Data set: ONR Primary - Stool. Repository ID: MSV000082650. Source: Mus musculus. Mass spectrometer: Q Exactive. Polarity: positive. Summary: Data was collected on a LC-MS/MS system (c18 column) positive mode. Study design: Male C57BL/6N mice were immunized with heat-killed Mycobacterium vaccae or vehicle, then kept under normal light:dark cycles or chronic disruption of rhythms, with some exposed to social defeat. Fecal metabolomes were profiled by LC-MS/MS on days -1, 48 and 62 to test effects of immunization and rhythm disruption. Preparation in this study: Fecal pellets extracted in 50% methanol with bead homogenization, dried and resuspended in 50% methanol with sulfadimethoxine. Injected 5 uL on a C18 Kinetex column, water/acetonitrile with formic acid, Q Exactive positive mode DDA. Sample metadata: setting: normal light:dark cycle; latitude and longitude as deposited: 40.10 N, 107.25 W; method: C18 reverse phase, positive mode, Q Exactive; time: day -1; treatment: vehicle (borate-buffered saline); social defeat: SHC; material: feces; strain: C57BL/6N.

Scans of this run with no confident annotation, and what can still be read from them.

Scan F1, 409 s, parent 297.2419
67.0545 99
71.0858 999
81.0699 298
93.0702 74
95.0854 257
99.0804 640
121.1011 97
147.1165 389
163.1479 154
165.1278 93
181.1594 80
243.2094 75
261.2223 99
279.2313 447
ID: A weak lead: FA 18:2;O, C18H32O3, [M+H]+. Confidence 0.67.
Assigned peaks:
67.0545 C5H7+
71.0858 C5H11+
81.0699 C6H9+
93.0702 C7H9+
95.0854 C7H11+
99.0804 C6H11O+
121.1011 C9H13+
147.1165 C11H15+
163.1479 C12H19+
165.1278 C11H17O+
181.1594 C12H21O+
261.2223 C18H29O+ (loss of 2 H2O)
279.2313 C18H31O2+ (loss of H2O)

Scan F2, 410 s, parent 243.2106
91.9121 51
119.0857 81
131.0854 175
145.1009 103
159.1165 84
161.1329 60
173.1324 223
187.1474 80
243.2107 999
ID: Tentative composition C18H27+. A better scan would help confirm this. Confidence 0.88.
Assigned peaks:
119.0857 C9H11+
131.0854 C10H11+
145.1009 C11H13+ (loss of C7H14)
159.1165 C12H15+ (loss of C6H12)
161.1329 C12H17+ (loss of C6H10)
173.1324 C13H17+ (loss of C5H10)
187.1474 C14H19+ (loss of C4H8)
243.2107 precursor

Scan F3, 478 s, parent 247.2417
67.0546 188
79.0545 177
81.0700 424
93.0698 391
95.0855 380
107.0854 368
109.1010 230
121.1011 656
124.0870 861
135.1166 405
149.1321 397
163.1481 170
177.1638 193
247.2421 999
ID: The ion is C18H31+. Confidence 1.00.
Structure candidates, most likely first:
octadeca-7,9,12-trien-6-ol, CCCCCC=CCC=CC=CC(O)CCCCC as [M+H-H2O]+, p=0.16
octadeca-9,12,15-trien-8-ol, CCC=CCC=CCC=CC(O)CCCCCCC as [M+H-H2O]+, p=0.08
octadeca-3,6,9,12-tetraene, CCC=CCC=CCC=CCC=CCCCCC as [M+H]+, p=0.06
other, p=0.70
Assigned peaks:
67.0546 C5H7+
79.0545 C6H7+
81.0700 C6H9+
93.0698 C7H9+
95.0855 C7H11+
107.0854 C8H11+
109.1010 C8H13+
121.1011 C9H13+
135.1166 C10H15+
149.1321 C11H17+ (loss of C7H14)
163.1481 C12H19+ (loss of C6H12)
177.1638 C13H21+ (loss of C5H10)
247.2421 precursor

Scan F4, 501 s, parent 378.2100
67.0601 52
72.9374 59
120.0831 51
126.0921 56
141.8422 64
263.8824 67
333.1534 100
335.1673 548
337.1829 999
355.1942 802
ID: Losses from the precursor: C2H7N to 333.1534. Low-mass fragments fit 126.0921 C7H12NO+. No confident formula. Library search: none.

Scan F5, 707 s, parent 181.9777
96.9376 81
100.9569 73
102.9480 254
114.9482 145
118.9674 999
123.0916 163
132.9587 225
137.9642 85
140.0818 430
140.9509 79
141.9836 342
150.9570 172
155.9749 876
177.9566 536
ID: Likely inorganic or metal-containing ion. Confidence 0.80.
